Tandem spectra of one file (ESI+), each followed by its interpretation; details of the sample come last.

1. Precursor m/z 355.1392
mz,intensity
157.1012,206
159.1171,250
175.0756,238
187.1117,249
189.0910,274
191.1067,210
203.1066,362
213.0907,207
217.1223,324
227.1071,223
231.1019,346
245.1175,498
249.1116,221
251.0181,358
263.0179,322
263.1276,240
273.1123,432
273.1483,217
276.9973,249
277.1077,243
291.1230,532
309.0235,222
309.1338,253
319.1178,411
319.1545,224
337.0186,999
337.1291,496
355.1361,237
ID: Likely formula C17H22O8 ([M+H]+, ion C17H23O8+). Confidence 0.92. Elutes at 277 s.
Peaks: m/z 157.1012 C12H13+ | m/z 159.1171 C12H15+ | m/z 175.0756 C11H11O2+ | m/z 187.1117 C13H15O+ | m/z 189.0910 C12H13O2+ | m/z 191.1067 C12H15O2+ | m/z 203.1066 C13H15O2+ | m/z 213.0907 C14H13O2+ | m/z 217.1223 C14H17O2+ | m/z 227.1071 C15H15O2+ | m/z 231.1019 C14H15O3+ | m/z 245.1175 C15H17O3+ | m/z 249.1116 C14H17O4+ | m/z 263.1276 C15H19O4+ (C2H4O4 lost) | m/z 273.1123 C16H17O4+ (CH6O4 lost) | m/z 277.1077 C15H17O5+ (C2H6O3 lost) | m/z 291.1230 C16H19O5+ (CH2O2 + H2O lost) | m/z 309.1338 C16H21O6+ (CH2O2 lost) | m/z 319.1178 C17H19O6+ (2 H2O lost) | m/z 337.1291 C17H21O7+ (H2O lost) | m/z 355.1361 C17H23O8+ precursor

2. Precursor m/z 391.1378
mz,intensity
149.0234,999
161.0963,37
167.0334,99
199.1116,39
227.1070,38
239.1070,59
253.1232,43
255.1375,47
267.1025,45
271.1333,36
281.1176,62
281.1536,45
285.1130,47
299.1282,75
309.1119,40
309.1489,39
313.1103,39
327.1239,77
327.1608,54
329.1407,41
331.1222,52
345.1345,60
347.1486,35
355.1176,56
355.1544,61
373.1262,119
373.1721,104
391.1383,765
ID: Best ion formula, uncertain: C20H23O8+. Another ion of the same compound would help confirm this. Confidence 0.63. Elutes at 277 s.
Peaks: m/z 149.0234 C8H5O3+ | m/z 167.0334 C8H7O4+ | m/z 239.1070 C16H15O2+ | m/z 253.1232 C17H17O2+ | m/z 255.1375 C17H19O2+ | m/z 267.1025 C17H15O3+ | m/z 281.1176 C18H17O3+ | m/z 285.1130 C17H17O4+ | m/z 299.1282 C18H19O4+ (C2H4O4 lost) | m/z 309.1119 C19H17O4+ (CH6O4 lost) | m/z 327.1239 C19H19O5+ (CH2O2 + H2O lost) | m/z 345.1345 C19H21O6+ (CH2O2 lost) | m/z 355.1176 C20H19O6+ (2 H2O lost) | m/z 391.1383 C20H23O8+ precursor

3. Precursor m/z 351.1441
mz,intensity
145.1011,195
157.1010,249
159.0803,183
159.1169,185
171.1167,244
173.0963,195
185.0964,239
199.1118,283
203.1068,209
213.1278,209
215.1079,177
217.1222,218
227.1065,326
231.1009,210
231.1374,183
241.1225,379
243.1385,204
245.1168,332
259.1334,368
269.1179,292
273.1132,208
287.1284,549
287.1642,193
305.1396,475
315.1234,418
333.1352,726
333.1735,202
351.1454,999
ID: Likely formula C18H22O7 ([M+H]+, ion C18H23O7+). Confidence 0.88. Elutes at 278 s.
Peaks: m/z 145.1011 C11H13+ | m/z 157.1010 C12H13+ | m/z 159.0803 C11H11O+ | m/z 159.1169 C12H15+ | m/z 171.1167 C13H15+ | m/z 173.0963 C12H13O+ | m/z 185.0964 C13H13O+ | m/z 199.1118 C14H15O+ | m/z 203.1068 C13H15O2+ | m/z 213.1278 C15H17O+ | m/z 217.1222 C14H17O2+ | m/z 227.1065 C15H15O2+ | m/z 231.1009 C14H15O3+ | m/z 231.1374 C15H19O2+ | m/z 241.1225 C16H17O2+ | m/z 243.1385 C16H19O2+ | m/z 245.1168 C15H17O3+ | m/z 259.1334 C16H19O3+ (C2H4O4 lost) | m/z 269.1179 C17H17O3+ (CH6O4 lost) | m/z 273.1132 C16H17O4+ (C2H6O3 lost) | m/z 287.1284 C17H19O4+ (CH2O2 + H2O lost) | m/z 315.1234 C18H19O5+ (2 H2O lost) | m/z 351.1454 C18H23O7+ precursor

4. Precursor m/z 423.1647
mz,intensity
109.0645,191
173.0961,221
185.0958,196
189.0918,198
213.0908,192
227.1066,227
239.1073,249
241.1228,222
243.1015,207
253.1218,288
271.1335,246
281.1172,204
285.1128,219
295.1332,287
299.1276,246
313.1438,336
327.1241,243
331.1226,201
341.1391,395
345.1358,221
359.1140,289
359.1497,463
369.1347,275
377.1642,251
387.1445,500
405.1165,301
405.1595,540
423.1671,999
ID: Best ion formula, uncertain: C21H27O9+. Confidence 0.62. Elutes at 280 s.
Peaks: m/z 109.0645 C7H9O+ | m/z 173.0961 C12H13O+ | m/z 185.0958 C13H13O+ | m/z 189.0918 C12H13O2+ | m/z 213.0908 C14H13O2+ | m/z 227.1066 C15H15O2+ | m/z 239.1073 C16H15O2+ | m/z 241.1228 C16H17O2+ | m/z 243.1015 C15H15O3+ | m/z 253.1218 C17H17O2+ | m/z 271.1335 C17H19O3+ | m/z 281.1172 C18H17O3+ | m/z 285.1128 C17H17O4+ | m/z 295.1332 C19H19O3+ | m/z 299.1276 C18H19O4+ | m/z 313.1438 C19H21O4+ | m/z 327.1241 C19H19O5+ (C2H8O4 lost) | m/z 341.1391 C20H21O5+ (CH6O4 lost) | m/z 359.1140 C19H19O7+ (C2H8O2 lost) | m/z 359.1497 C20H23O6+ (CH2O2 + H2O lost) | m/z 369.1347 C21H21O6+ (3 H2O lost) | m/z 387.1445 C21H23O7+ (2 H2O lost) | m/z 423.1671 C21H27O9+ precursor

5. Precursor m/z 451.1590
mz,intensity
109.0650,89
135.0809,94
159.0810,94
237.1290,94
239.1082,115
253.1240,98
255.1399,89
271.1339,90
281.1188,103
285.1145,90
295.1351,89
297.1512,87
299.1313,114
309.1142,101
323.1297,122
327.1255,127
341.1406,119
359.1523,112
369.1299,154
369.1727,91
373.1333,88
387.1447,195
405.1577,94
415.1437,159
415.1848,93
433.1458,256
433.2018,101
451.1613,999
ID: Composition C22H27O10+; not identified further. This scan alone may not settle the call. Elutes at 280 s.

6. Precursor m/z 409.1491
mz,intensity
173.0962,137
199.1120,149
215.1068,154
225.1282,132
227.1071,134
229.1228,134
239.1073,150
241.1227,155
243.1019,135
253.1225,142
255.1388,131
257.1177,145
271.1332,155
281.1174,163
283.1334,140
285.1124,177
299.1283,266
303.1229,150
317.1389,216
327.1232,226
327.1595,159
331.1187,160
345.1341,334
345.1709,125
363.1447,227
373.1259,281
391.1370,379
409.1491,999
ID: Composition C20H25O9+; not identified further. Confidence 1.00. Elutes at 281 s.
Peaks: m/z 173.0962 C12H13O+ | m/z 199.1120 C14H15O+ | m/z 215.1068 C14H15O2+ | m/z 225.1282 C16H17O+ | m/z 227.1071 C15H15O2+ | m/z 229.1228 C15H17O2+ | m/z 239.1073 C16H15O2+ | m/z 241.1227 C16H17O2+ | m/z 243.1019 C15H15O3+ | m/z 253.1225 C17H17O2+ | m/z 255.1388 C17H19O2+ | m/z 257.1177 C16H17O3+ | m/z 271.1332 C17H19O3+ | m/z 281.1174 C18H17O3+ | m/z 283.1334 C18H19O3+ | m/z 285.1124 C17H17O4+ | m/z 299.1283 C18H19O4+ | m/z 303.1229 C17H19O5+ | m/z 317.1389 C18H21O5+ (C2H4O4 lost) | m/z 327.1232 C19H19O5+ (CH6O4 lost) | m/z 331.1187 C18H19O6+ (C2H6O3 lost) | m/z 345.1341 C19H21O6+ (CH2O2 + H2O lost) | m/z 363.1447 C19H23O7+ (CH2O2 lost) | m/z 409.1491 C20H25O9+ precursor

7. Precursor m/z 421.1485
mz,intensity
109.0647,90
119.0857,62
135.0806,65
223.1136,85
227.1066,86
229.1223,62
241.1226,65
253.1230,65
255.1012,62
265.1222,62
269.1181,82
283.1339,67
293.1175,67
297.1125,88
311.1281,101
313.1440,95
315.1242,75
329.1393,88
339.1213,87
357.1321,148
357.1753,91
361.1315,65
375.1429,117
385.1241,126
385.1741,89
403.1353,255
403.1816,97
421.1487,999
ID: Composition C21H25O9+; not identified further. Confidence 0.92. Elutes at 281 s.
Peaks: m/z 109.0647 C7H9O+ | m/z 119.0857 C9H11+ | m/z 135.0806 C9H11O+ | m/z 227.1066 C15H15O2+ | m/z 229.1223 C15H17O2+ | m/z 241.1226 C16H17O2+ | m/z 253.1230 C17H17O2+ | m/z 255.1012 C16H15O3+ | m/z 265.1222 C18H17O2+ | m/z 269.1181 C17H17O3+ | m/z 283.1339 C18H19O3+ | m/z 293.1175 C19H17O3+ | m/z 297.1125 C18H17O4+ | m/z 311.1281 C19H19O4+ | m/z 313.1440 C19H21O4+ | m/z 329.1393 C19H21O5+ (C2H4O4 lost) | m/z 421.1487 C21H25O9+ precursor

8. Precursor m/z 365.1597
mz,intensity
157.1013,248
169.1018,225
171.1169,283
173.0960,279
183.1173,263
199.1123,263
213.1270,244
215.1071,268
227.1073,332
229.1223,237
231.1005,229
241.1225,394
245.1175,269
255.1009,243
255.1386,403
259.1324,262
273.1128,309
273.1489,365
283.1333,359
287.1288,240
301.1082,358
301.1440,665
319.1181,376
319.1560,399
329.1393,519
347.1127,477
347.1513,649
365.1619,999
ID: Likely formula C19H24O7 ([M+H]+, ion C19H25O7+). Confidence 0.89. Elutes at 283 s.
Peaks: m/z 157.1013 C12H13+ | m/z 169.1018 C13H13+ | m/z 171.1169 C13H15+ | m/z 173.0960 C12H13O+ | m/z 183.1173 C14H15+ | m/z 199.1123 C14H15O+ | m/z 213.1270 C15H17O+ | m/z 215.1071 C14H15O2+ | m/z 227.1073 C15H15O2+ | m/z 229.1223 C15H17O2+ | m/z 241.1225 C16H17O2+ | m/z 245.1175 C15H17O3+ | m/z 255.1009 C16H15O3+ | m/z 255.1386 C17H19O2+ | m/z 259.1324 C16H19O3+ | m/z 273.1128 C16H17O4+ (C3H8O3 lost) | m/z 273.1489 C17H21O3+ (C2H4O4 lost) | m/z 283.1333 C18H19O3+ (CH6O4 lost) | m/z 287.1288 C17H19O4+ (C2H6O3 lost) | m/z 301.1082 C17H17O5+ (C2H8O2 lost) | m/z 301.1440 C18H21O4+ (CH2O2 + H2O lost) | m/z 319.1181 C17H19O6+ (C2H6O lost) | m/z 329.1393 C19H21O5+ (2 H2O lost) | m/z 365.1619 C19H25O7+ precursor

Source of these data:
Source given for the study: environmental samples
Acquired on: Q Exactive
Material: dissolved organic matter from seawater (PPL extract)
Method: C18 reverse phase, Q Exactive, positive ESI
Extract: solid phase extraction (PPL), methanol
Data set: Lab ETNP 2017 and 2018
